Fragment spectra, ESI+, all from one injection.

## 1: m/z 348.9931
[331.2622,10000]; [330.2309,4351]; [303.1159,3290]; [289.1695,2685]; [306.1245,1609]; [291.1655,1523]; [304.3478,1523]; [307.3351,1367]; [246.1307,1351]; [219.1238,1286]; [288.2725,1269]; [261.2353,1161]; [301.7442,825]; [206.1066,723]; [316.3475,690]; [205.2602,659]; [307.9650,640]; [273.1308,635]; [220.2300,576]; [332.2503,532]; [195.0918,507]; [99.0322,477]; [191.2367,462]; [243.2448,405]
Reads as inorganic or metal-containing ion. A better scan would help confirm this. Retention time: 81.2 min.

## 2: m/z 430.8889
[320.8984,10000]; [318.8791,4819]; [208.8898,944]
Reads as inorganic or metal-containing ion. A better scan would help confirm this. Retention time: 81.6 min.

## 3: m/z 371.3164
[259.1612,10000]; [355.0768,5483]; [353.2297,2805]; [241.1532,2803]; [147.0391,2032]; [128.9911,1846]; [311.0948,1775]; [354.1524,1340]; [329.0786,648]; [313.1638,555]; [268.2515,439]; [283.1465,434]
The ion is C22H43O4+. A better scan would help confirm this. Some main peaks are unassigned, so the spectrum may be mixed. Retention time: 81.9 min.

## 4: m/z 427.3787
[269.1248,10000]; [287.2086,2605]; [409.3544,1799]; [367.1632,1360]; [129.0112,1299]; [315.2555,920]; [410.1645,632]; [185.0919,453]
The ion is C26H51O4+. A better scan would help confirm this. Some main peaks are unassigned, so the spectrum may be mixed. Retention time: 81.2 min.

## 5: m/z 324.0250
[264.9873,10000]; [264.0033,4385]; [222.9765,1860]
Losses from the precursor: C2H4O2 to 264.0033. Formula candidates: C8H16KNO8P+ (score 0.45, explains 100%). Retention time: 81.0 min.

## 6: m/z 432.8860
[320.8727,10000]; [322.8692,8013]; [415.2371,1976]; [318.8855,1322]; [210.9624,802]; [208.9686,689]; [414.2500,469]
Reads as inorganic or metal-containing ion. A better scan would help confirm this. Retention time: 81.6 min.

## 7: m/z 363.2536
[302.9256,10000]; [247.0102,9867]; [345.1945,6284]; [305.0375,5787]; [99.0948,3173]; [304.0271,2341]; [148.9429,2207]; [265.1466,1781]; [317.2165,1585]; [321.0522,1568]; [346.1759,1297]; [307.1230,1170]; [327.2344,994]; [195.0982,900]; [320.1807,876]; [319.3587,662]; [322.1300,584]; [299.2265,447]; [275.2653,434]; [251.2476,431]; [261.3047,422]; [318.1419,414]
Best ion formula, uncertain: C22H35O4+. A better scan would help confirm this. Some main peaks are unassigned, so the spectrum may be mixed. Retention time: 81.9 min.

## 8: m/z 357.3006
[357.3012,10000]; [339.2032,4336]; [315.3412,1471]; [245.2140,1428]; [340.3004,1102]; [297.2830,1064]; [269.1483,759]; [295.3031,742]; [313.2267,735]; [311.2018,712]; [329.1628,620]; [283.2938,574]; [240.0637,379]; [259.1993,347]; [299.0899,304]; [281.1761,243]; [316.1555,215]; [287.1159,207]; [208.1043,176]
The ion is C21H41O4+. A better scan would help confirm this. Retention time: 81.1 min.

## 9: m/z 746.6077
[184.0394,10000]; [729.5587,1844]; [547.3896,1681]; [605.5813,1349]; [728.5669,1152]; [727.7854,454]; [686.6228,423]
Best ion formula, uncertain: C42H85NO7P+. Retention time: 81.1 min.

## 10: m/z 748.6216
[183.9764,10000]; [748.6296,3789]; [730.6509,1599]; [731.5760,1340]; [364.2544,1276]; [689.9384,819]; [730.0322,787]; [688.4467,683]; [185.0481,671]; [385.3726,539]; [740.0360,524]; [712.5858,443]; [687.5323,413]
Best ion formula, uncertain: C42H87NO7P+. Retention time: 80.9 min.

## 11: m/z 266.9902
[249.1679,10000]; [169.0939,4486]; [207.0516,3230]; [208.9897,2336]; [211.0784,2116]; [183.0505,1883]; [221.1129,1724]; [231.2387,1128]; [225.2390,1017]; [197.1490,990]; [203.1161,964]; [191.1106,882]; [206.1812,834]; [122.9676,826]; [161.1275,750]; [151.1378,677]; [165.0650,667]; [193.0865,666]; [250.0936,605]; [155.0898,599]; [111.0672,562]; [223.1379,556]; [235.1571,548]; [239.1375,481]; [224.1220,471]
Reads as inorganic or metal-containing ion. A better scan would help confirm this. Retention time: 81.2 min.

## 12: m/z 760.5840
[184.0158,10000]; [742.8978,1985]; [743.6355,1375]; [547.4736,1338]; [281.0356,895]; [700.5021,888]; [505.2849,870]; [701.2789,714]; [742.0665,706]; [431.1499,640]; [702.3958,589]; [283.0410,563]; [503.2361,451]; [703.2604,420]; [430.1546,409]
A weak lead: PC 34:1, C42H82NO8P, [M+H]+. Retention time: 81.4 min.
Peaks:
  547.4736: C35H63O4+
  184.0158: C7H7NO3P+

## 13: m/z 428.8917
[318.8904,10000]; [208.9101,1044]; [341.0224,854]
The ion is C9H16Cl6O4P+. A better scan would help confirm this. Retention time: 81.5 min.

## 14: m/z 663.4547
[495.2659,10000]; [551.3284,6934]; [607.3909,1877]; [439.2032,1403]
[M+H]+ of C42H63O4P, probably Tris(2,4-di-tert-butylphenyl)phosphate, CC(C)(C)c1ccc(OP(=O)(Oc2ccc(C(C)(C)C)cc2C(C)(C)C)Oc2ccc(C(C)(C)C)cc2C(C)(C)C)c(C(C)(C)C)c1. Likely class: Organic phosphoric acids and derivatives. Retention time: 81.8 min.
Peaks:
  607.3909: C38H56O4P+ loss of C4H8
  551.3284: C34H48O4P+
  495.2659: C30H40O4P+
  439.2032: C26H32O4P+
Candidates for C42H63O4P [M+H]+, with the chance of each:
  Tris(2,4-di-tert-butylphenyl)phosphate, CC(C)(C)c1ccc(OP(=O)(Oc2ccc(C(C)(C)C)cc2C(C)(C)C)Oc2ccc(C(C)(C)C)cc2C(C)(C)C)c(C(C)(C)C)c1 80%
  tris(3,5-ditert-butylphenyl) phosphate, CC(C)(C)c1cc(OP(=O)(Oc2cc(C(C)(C)C)cc(C(C)(C)C)c2)Oc2cc(C(C)(C)C)cc(C(C)(C)C)c2)cc(C(C)(C)C)c1 4%
  something else 16%

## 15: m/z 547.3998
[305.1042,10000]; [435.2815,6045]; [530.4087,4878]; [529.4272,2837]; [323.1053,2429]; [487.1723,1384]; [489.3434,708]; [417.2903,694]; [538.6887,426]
The ion is C33H55O6+. A better scan would help confirm this. Some main peaks are unassigned, so the spectrum may be mixed. Retention time: 81.6 min.

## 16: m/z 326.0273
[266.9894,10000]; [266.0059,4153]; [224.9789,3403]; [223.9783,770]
Reads as inorganic or metal-containing ion. A better scan would help confirm this. Retention time: 81.5 min.

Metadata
Sample origin: Homo sapiens
Mass spectrometer: LTQ Orbitrap Velos
Treatment: mock infection
Time: 0 h
Method: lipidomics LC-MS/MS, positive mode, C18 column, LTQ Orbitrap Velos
Material: cultured lung cells, lipid extract
Extract: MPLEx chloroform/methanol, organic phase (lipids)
Strain: Calu-3
Study: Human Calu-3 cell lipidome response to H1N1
